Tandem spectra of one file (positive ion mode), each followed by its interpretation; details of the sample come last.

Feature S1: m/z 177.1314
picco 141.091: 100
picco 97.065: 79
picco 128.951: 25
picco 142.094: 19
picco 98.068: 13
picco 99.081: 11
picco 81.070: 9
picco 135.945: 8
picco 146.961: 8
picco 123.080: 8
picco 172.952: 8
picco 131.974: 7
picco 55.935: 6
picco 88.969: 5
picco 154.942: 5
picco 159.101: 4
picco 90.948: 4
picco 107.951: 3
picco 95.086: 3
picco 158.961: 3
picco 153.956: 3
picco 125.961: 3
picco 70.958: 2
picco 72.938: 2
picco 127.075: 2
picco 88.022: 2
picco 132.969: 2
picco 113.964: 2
Ion C8H18NO3+, likely [M+NH4]+ of C8H14O3; structure open. What was isolated is the M+1 isotope of that ion. Eluted at 71 s.

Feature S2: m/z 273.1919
picco 140.107: 100 C8H14NO+
picco 273.192: 96 C12H25N4O3+ precursor
picco 74.097: 63 C4H12N+
picco 95.086: 42 C7H11+
picco 232.154: 38
picco 158.092: 38 C6H12N3O2+
picco 197.117: 29
picco 214.144: 28 C11H20NO3+ (loss of CH5N3)
picco 175.119: 27 C6H15N4O2+ (loss of C6H10O)
picco 70.066: 18 C4H8N+
picco 123.080: 18 C8H11O+
picco 113.071: 14 C5H9N2O+
picco 116.071: 13 C5H10NO2+
picco 257.150: 13
picco 256.165: 12 C12H22N3O3+ (loss of NH3)
picco 97.102: 12 C7H13+
picco 221.117: 12
picco 115.087: 12 C5H11N2O+
picco 122.097: 10 C8H12N+
picco 60.056: 10
picco 101.060: 10 C5H9O2+
picco 56.050: 9 C3H6N+
picco 203.107: 9
picco 93.070: 8 C7H9+
picco 206.925: 8
picco 158.117: 8 C8H16NO2+
picco 200.027: 8
picco 213.159: 8 C11H21N2O2+ (loss of CH4N2O)
Ion C12H25N4O3+, likely [M+H]+ of C12H24N4O3; structure open. Eluted at 130 s.

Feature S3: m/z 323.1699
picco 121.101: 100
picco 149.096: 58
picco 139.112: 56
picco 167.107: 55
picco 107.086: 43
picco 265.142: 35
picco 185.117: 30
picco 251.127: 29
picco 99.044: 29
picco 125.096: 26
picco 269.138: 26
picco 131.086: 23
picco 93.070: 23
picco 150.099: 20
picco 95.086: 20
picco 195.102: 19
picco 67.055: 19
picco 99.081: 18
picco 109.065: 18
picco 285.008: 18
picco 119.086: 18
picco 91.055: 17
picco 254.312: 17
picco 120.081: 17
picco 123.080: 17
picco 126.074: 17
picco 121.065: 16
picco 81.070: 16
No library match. Tentative formulas, best first: C14H27O8+ 0.84. If right, neutral C14H26O8, [M+H]+. Under C14H27O8+: peaks explained: 269.138 C14H21O5+, 195.102 C11H15O3+, 185.117 C10H17O3+, 167.107 C10H15O2+, 149.096 C10H13O+, 139.112 C9H15O+, 131.086 C10H11+, 125.096 C8H13O+, 123.080 C8H11O+, 121.101 C9H13+, 121.065 C8H9O+, 119.086 C9H11+, 109.065 C7H9O+, 107.086 C8H11+, 99.081 C6H11O+, 99.044 C5H7O2+, 95.086 C7H11+, 93.070 C7H9+, 91.055 C7H7+, 81.070 C6H9+, 67.055 C5H7+. Neutral losses: 3 H2O to 269.138. Eluted at 154 s.

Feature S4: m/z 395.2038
picco 395.203: 100 C19H32NaO7+ precursor
picco 125.096: 15 C8H13O+
picco 99.044: 9 C5H7O2+
picco 153.091: 7 C9H13O2+
picco 85.065: 7 C5H9O+
picco 165.127: 7 C11H17O+
picco 127.112: 6 C8H15O+
picco 133.101: 5 C10H13+
picco 109.065: 5 C7H9O+
picco 333.204: 4 C18H30NaO4+ (loss of CH2O3)
picco 121.101: 4 C9H13+
picco 93.070: 4 C7H9+
picco 211.133: 4 C12H19O3+
picco 225.073: 4 C9H14NaO5+
picco 107.086: 4 C8H11+
picco 288.993: 3
picco 123.080: 3 C8H11O+
picco 85.076: 3
picco 243.051: 3
picco 109.101: 3 C8H13+
picco 73.031: 3
picco 167.106: 3 C10H15O2+
picco 95.049: 3 C6H7O+
picco 59.977: 3
picco 72.081: 3
picco 73.912: 2
picco 67.055: 2 C5H7+
[M+Na]+ of C19H32O7; a weak lead is Megastigm-5-en-4-one 9-glucoside, CC1=C(CCC(C)OC2OC(CO)C(O)C(O)C2O)C(C)(C)CCC1=O or something close to it. This ion alone may not settle the call. Eluted at 180 s.

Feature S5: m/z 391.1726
picco 149.023: 100 C8H5O3+
picco 83.086: 21 C6H11+
picco 391.172: 16 C19H28NaO7+ precursor
picco 373.222: 16
picco 71.086: 15 C5H11+
picco 97.102: 13 C7H13+
picco 175.096: 12 C8H15O4+
picco 125.096: 12 C8H13O+
picco 111.081: 12 C7H11O+
picco 167.034: 11 C8H7O4+
picco 150.027: 10
picco 57.071: 10 C4H9+
picco 55.055: 10 C4H7+
picco 157.086: 9 C8H13O3+
picco 222.146: 8
picco 245.139: 7 C12H21O5+
picco 213.112: 7 C11H17O4+
picco 231.122: 7 C11H19O5+
picco 217.143: 7 C11H21O4+
picco 227.127: 5 C12H19O4+
picco 189.112: 4 C9H17O4+
picco 139.075: 4 C8H11O2+
picco 107.086: 4
picco 374.225: 4
picco 69.071: 4
picco 81.070: 3
picco 129.091: 3
picco 163.111: 3
Best ion formula, uncertain: C19H28NaO7+. This spectrum alone may not be enough to confirm it. Eluted at 220 s.

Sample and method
Source: Homo sapiens
Acquired on: Q Exactive
Study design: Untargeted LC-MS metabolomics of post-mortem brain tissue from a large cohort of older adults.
Sample metadata: material: brain tissue
Title: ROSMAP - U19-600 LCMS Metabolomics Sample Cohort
